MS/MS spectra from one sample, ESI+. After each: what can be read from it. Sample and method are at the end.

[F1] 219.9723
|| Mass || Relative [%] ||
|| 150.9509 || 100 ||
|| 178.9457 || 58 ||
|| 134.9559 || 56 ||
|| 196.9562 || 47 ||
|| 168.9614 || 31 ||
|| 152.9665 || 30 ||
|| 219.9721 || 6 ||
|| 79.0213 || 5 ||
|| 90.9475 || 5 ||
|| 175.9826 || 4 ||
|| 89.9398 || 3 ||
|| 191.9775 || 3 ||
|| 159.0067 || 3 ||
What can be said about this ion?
Likely inorganic or metal-containing ion. Confidence 0.80. Elutes at 59 s.

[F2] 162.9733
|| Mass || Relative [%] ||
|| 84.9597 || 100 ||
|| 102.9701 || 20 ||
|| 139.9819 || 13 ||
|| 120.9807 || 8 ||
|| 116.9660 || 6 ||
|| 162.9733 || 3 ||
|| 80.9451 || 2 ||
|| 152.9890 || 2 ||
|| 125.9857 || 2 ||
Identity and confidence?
Probably not a sample metabolite as such: calcium adduct ion, CaC3H7O3S+. Confidence 0.65. Elutes at 68 s.

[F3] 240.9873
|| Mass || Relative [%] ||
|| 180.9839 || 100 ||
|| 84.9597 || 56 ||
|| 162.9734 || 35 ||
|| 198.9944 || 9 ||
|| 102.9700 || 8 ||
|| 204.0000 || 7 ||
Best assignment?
Likely inorganic or metal-containing ion. This scan alone may not settle the call. Confidence 0.78. Elutes at 91 s.

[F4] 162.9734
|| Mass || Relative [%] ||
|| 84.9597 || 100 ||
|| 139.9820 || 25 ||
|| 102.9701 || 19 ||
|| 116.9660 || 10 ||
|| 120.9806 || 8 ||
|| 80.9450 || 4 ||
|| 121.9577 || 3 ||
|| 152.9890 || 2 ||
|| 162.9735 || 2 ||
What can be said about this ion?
Likely inorganic or metal-containing ion. Confidence 0.80. Elutes at 92 s.

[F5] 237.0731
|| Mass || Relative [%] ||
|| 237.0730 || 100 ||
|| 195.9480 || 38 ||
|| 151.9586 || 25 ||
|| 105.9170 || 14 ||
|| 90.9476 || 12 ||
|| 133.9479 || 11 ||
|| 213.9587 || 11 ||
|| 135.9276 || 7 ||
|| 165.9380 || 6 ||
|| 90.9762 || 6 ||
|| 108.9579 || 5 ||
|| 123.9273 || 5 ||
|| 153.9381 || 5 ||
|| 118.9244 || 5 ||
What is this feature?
The ion is C10H14NaO5+. Another ion of the same compound would help confirm this. Much of the strong signal is not assigned to this ion. Elutes at 92 s.

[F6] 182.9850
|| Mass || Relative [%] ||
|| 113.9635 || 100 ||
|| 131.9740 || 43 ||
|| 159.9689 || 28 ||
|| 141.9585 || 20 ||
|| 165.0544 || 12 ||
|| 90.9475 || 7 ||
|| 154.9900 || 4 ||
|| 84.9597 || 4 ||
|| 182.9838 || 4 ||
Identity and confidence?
Likely inorganic or metal-containing ion. Confidence 0.80. Elutes at 95 s.

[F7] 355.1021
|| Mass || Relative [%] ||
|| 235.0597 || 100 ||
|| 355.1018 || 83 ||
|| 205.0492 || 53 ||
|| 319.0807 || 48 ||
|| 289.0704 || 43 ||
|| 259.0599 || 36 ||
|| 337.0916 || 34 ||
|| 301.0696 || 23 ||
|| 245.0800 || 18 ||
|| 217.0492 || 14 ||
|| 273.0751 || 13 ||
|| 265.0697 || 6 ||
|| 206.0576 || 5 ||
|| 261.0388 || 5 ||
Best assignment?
[M+H]+ of C16H18O9; a weak lead is Biflorin, Cc1cc(=O)c2c(O)c(C3OC(CO)C(O)C(O)C3O)c(O)cc2o1 or something close to it. Confidence 0.52. Elutes at 108 s.
Ranked candidates for C16H18O9 [M+H]+: 37% Biflorin, Cc1cc(=O)c2c(O)c(C3OC(CO)C(O)C(O)C3O)c(O)cc2o1; 21% Isobiflorin, Cc1cc(=O)c2c(O)cc(O)c(C3OC(CO)C(O)C(O)C3O)c2o1; 42% other
Peak assignments: 355.1018: precursor; 337.0916: C16H17O8+ (H2O lost); 319.0807: C16H15O7+ (2 H2O lost); 301.0696: C16H13O6+ (3 H2O lost); 289.0704: C15H13O6+ (CH6O3 lost); 273.0751: C15H13O5+ (CH6O4 lost); 265.0697: C13H13O6+ (C3H6O3 lost); 261.0388: C13H9O6+ (C3H10O3 lost); 259.0599: C14H11O5+ (C2H8O4 lost); 245.0800: C14H13O4+; 235.0597: C12H11O5+; 217.0492: C12H9O4+; 205.0492: C11H9O4+

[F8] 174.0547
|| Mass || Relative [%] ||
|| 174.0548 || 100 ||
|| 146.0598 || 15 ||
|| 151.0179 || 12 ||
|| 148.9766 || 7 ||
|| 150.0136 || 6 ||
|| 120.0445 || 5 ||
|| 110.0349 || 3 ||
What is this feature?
Ion C10H8NO2+, likely [M+H]+ of C10H7NO2; structure open. Elutes at 110 s.

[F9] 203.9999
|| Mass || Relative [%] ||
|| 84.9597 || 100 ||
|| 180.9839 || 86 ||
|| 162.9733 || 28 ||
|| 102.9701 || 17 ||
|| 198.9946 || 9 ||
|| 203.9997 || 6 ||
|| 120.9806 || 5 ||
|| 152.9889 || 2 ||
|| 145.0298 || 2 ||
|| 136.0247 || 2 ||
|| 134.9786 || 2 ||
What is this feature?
Likely inorganic or metal-containing ion. Confidence 0.80. Elutes at 111 s.

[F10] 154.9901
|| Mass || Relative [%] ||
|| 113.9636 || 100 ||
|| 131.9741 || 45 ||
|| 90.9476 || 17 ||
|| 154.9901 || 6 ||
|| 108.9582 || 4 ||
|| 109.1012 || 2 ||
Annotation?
Likely inorganic or metal-containing ion. Confidence 0.80. Elutes at 125 s.

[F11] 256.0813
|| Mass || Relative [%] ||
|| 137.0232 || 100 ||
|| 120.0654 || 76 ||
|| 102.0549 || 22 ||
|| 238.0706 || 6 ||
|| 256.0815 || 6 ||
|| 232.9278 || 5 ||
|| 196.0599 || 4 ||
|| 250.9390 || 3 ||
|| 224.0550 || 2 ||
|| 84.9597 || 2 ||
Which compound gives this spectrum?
[M+H]+ of C11H13NO6; a weak lead is methyl 2-[(2,3-dihydroxybenzoyl)amino]-3-hydroxypropanoate, COC(=O)C(CO)NC(=O)c1cccc(O)c1O or something close to it. Confidence 0.68. Elutes at 129 s.
Ranked candidates for C11H13NO6 [M+H]+: 30% methyl 2-[(2,3-dihydroxybenzoyl)amino]-3-hydroxypropanoate, COC(=O)C(CO)NC(=O)c1cccc(O)c1O; 5% methyl 3-[(2,3-dihydroxybenzoyl)amino]-2-hydroxypropanoate, COC(=O)C(O)CNC(=O)c1cccc(O)c1O; 4% methyl 2-[(2,6-dihydroxybenzoyl)amino]-3-hydroxypropanoate, COC(=O)C(CO)NC(=O)c1c(O)cccc1O; 61% other
Peak assignments: 256.0815: precursor; 238.0706: C11H12NO5+ (H2O lost); 137.0232: C7H5O3+; 120.0654: C4H10NO3+; 102.0549: C4H8NO2+

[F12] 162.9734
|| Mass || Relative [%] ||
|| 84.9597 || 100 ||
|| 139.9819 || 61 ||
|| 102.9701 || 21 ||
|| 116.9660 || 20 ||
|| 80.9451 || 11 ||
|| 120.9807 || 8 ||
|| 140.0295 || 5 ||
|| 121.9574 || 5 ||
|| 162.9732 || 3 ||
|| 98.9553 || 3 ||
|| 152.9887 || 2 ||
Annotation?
Likely inorganic or metal-containing ion. Confidence 0.80. Elutes at 137 s.

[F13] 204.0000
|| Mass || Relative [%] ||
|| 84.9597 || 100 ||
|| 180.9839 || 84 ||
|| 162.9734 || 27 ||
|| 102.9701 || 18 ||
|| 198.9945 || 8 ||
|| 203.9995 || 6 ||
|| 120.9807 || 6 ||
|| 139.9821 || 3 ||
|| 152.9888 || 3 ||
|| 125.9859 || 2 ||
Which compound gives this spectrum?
Likely inorganic or metal-containing ion. Confidence 0.80. Elutes at 142 s.

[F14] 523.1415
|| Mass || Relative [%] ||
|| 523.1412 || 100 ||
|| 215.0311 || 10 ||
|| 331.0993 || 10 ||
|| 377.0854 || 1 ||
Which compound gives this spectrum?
[M+Na]+ of C22H28O13; probably COc1cc2ccc(=O)oc2cc1OC1OC(COC2OC(C)C(O)C(O)C2O)C(O)C(O)C1O or a near isomer. Confidence 0.72. Elutes at 147 s.
Ranked candidates for C22H28O13 [M+Na]+: 13% COc1cc2ccc(=O)oc2cc1OC1OC(COC2OC(C)C(O)C(O)C2O)C(O)C(O)C1O; 11% Cc1cc(=O)c2c(O)cc(OC3OC(C)C(OC4OC(CO)C(O)C(O)C4O)C(O)C3O)cc2o1; 6% 5-Hydroxy-2-methylchromone-7-O-rutinoside, Cc1cc(=O)c2c(O)cc(OC3OC(COC4OC(C)C(O)C(O)C4O)C(O)C(O)C3O)cc2o1; 70% other
Peak assignments: 523.1412: precursor; 377.0854: C18H17O9+; 331.0993: C12H20NaO9+; 215.0311: C10H8NaO4+

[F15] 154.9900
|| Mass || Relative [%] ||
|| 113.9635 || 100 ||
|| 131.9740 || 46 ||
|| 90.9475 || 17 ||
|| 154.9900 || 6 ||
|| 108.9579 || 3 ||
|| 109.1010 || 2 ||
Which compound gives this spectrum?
Likely inorganic or metal-containing ion. Confidence 0.80. Elutes at 156 s.

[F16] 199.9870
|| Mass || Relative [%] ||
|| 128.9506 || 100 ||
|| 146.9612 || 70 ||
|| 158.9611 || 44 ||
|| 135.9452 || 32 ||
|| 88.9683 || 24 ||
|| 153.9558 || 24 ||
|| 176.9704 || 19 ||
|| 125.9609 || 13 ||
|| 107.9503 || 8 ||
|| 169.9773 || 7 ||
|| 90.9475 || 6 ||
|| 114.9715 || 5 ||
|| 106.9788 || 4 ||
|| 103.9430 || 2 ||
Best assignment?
Likely inorganic or metal-containing ion. Confidence 0.80. Elutes at 162 s.

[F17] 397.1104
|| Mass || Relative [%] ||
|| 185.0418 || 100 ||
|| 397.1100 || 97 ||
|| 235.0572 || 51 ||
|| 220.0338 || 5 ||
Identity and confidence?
[M+Na]+ of C16H22O10; probably 1-O-(3,4,5-Trimethoxybenzoyl)-b-D-glucopyranoside, COc1cc(C(=O)OC2OC(CO)C(O)C(O)C2O)cc(OC)c1OC or a near isomer. Confidence 0.81. Elutes at 169 s.
Ranked candidates for C16H22O10 [M+Na]+: 13% 1-O-(3,4,5-Trimethoxybenzoyl)-b-D-glucopyranoside, COc1cc(C(=O)OC2OC(CO)C(O)C(O)C2O)cc(OC)c1OC; 87% other
Peak assignments: 397.1100: precursor; 235.0572: C10H12NaO5+; 185.0418: C6H10NaO5+

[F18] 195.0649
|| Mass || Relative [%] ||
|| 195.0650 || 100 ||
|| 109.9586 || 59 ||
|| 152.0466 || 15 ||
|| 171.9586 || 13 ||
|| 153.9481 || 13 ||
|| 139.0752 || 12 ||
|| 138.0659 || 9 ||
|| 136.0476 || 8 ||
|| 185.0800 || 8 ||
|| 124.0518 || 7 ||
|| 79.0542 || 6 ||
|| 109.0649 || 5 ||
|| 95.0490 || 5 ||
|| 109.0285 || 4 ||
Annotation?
Tentative composition C10H11O4+. Elutes at 170 s.

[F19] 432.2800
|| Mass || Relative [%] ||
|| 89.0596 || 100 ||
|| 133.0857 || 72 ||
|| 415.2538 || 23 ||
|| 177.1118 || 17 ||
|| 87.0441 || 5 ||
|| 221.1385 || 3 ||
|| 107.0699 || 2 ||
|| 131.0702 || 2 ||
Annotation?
[M+NH4]+ of C18H38O10, probably Nonaethylene glycol, OCCOCCOCCOCCOCCOCCOCCOCCOCCO. Class: Organooxygen compounds. Confidence 0.88. Elutes at 171 s.
Ranked candidates for C18H38O10 [M+NH4]+: 88% Nonaethylene glycol, OCCOCCOCCOCCOCCOCCOCCOCCOCCO; 12% other
Peak assignments: 415.2538: C18H39O10+ (NH3 lost); 177.1118: C8H17O4+; 133.0857: C6H13O3+; 89.0596: C4H9O2+; 87.0441: C4H7O2+

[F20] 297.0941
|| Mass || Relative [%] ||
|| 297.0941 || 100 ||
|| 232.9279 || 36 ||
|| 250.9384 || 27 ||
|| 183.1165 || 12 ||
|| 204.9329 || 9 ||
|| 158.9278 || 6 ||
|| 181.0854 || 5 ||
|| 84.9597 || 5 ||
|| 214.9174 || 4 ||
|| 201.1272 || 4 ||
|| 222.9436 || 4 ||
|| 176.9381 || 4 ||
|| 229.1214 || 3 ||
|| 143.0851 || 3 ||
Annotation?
The ion is C12H18NaO7+. Another ion of the same compound would help confirm this. Elutes at 182 s.

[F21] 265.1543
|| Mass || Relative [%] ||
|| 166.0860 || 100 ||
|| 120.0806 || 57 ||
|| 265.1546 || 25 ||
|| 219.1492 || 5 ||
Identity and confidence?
[M+H]+ of C14H20N2O3; a weak lead is 2-(5-aminopentanoylamino)-3-phenylpropanoic acid, NCCCCC(=O)NC(Cc1ccccc1)C(=O)O or something close to it. Confidence 0.51. Elutes at 183 s.
Ranked candidates for C14H20N2O3 [M+H]+: 24% 2-(5-aminopentanoylamino)-3-phenylpropanoic acid, NCCCCC(=O)NC(Cc1ccccc1)C(=O)O; 11% 2-(4-aminopentanoylamino)-3-phenylpropanoic acid, CC(N)CCC(=O)NC(Cc1ccccc1)C(=O)O; 4% 2-[(4-amino-2-methylbutanoyl)amino]-3-phenylpropanoic acid, CC(CCN)C(=O)NC(Cc1ccccc1)C(=O)O; 61% other
Peak assignments: 265.1546: precursor; 219.1492: C13H19N2O+ (CH2O2 lost); 166.0860: C9H12NO2+ (C5H9NO lost); 120.0806: C8H10N+

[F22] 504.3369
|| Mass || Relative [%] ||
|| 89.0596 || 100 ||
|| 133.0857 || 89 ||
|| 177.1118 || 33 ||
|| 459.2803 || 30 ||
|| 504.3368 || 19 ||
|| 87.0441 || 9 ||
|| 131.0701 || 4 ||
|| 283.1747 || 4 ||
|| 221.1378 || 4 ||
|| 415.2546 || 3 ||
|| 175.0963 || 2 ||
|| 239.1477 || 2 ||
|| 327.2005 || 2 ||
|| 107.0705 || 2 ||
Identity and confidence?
Tentatively CCOCCOCCOCCOCCOCCOCCOCCOCCOCCOCCO (C22H46O11, [M+NH4]+). Confidence 0.64. Elutes at 184 s.
Ranked candidates for C22H46O11 [M+NH4]+: 64% CCOCCOCCOCCOCCOCCOCCOCCOCCOCCOCCO; 3% OCCOCCOCCOCCOCCCCOCCOCCOCCOCCOCCO; 33% other
Peak assignments: 504.3368: precursor; 459.2803: C20H43O11+ (C2H7N lost); 177.1118: C8H17O4+; 133.0857: C6H13O3+; 131.0701: C6H11O3+; 89.0596: C4H9O2+; 87.0441: C4H7O2+

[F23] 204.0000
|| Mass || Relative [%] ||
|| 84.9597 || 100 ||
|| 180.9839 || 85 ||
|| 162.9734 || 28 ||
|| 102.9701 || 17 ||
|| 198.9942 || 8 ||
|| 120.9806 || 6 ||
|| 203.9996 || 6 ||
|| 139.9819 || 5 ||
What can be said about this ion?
Likely inorganic or metal-containing ion. Confidence 0.80. Elutes at 186 s.

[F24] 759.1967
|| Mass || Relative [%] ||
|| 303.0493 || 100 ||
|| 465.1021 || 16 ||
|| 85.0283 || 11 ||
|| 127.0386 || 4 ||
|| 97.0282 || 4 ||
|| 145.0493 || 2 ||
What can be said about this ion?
[M+H]+ of C32H38O21; a weak lead is O=c1c(OC2OC(CO)C(O)C(O)C2OC2OCC(O)C(O)C2O)c(-c2ccc(O)c(O)c2)oc2cc(OC3OC(CO)C(O)C(O)C3O)cc(O)c12 or something close to it. Confidence 0.53. Elutes at 188 s.
Ranked candidates for C32H38O21 [M+H]+: 7% O=c1c(OC2OC(CO)C(O)C(O)C2OC2OCC(O)C(OC3OC(CO)C(O)C(O)C3O)C2O)c(-c2ccc(O)c(O)c2)oc2cc(O)cc(O)c12; 4% O=c1c(OC2OC(CO)C(O)C(O)C2OC2OCC(O)C(O)C2O)c(-c2ccc(O)c(O)c2)oc2cc(OC3OC(CO)C(O)C(O)C3O)cc(O)c12; 89% other
Peak assignments: 465.1021: C21H21O12+; 303.0493: C15H11O7+; 127.0386: C6H7O3+; 97.0282: C5H5O2+; 85.0283: C4H5O2+

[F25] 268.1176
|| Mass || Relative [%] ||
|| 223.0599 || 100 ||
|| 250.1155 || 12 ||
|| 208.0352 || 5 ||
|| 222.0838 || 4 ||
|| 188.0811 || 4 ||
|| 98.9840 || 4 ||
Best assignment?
Tentative composition C13H18NO5+. Confidence 0.68. Elutes at 193 s.
Peak assignments: 223.0599: C11H11O5+ (C2H7N lost)

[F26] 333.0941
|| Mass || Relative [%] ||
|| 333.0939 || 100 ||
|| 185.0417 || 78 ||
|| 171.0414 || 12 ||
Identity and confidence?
[M+Na]+ of C15H18O7; a weak lead is 1-O-trans-cinnamoyl-beta-D-glucopyranose, O=C(C=Cc1ccccc1)OC1OC(CO)C(O)C(O)C1O or something close to it. Confidence 0.62. Elutes at 194 s.
Ranked candidates for C15H18O7 [M+Na]+: 47% 1-O-trans-cinnamoyl-beta-D-glucopyranose, O=C(C=Cc1ccccc1)OC1OC(CO)C(O)C(O)C1O; 53% other
Peak assignments: 333.0939: precursor; 185.0417: C6H10NaO5+; 171.0414: C9H8NaO2+

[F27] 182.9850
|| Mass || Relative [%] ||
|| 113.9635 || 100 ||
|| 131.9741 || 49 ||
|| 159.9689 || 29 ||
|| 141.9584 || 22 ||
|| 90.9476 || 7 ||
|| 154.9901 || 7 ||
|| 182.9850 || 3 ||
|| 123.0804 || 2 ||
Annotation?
Likely inorganic or metal-containing ion. Confidence 0.80. Elutes at 194 s.

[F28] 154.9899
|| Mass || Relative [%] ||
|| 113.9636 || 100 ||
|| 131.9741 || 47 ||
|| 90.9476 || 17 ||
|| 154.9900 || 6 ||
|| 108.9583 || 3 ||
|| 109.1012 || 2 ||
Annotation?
Likely inorganic or metal-containing ion. Confidence 0.80. Elutes at 198 s.

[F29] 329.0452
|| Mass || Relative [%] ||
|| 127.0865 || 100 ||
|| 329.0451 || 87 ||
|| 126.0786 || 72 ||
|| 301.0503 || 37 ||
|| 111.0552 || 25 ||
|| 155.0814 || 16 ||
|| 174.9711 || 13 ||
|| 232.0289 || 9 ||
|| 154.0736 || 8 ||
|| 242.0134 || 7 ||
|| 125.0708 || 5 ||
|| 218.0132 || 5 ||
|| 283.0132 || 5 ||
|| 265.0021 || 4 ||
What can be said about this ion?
Formula candidates: C14H15Cl2N2O3+, score 0.45. Mass differences fit CO to 301.0503. Small ions: 155.0814 C7H11N2O2+, 127.0865 C6H11N2O+, 125.0708 C6H9N2O+, 111.0552 C5H7N2O+. Elutes at 201 s.

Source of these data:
Mass spectrometer: Q Exactive
Preparation in this study: NIH natural product mixture, reversed-phase LC-MS/MS on Q Exactive in data-dependent mode, positive mode, with post-column infusion of salt solution or water; triplicate injections.
Material: NIH natural product standard mixture
Treatment: post-column water (control)
Study: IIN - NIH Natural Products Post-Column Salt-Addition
Tags: NIH Natural Product Library, MS/MS, Salt Adducts, Ion Identity Networking
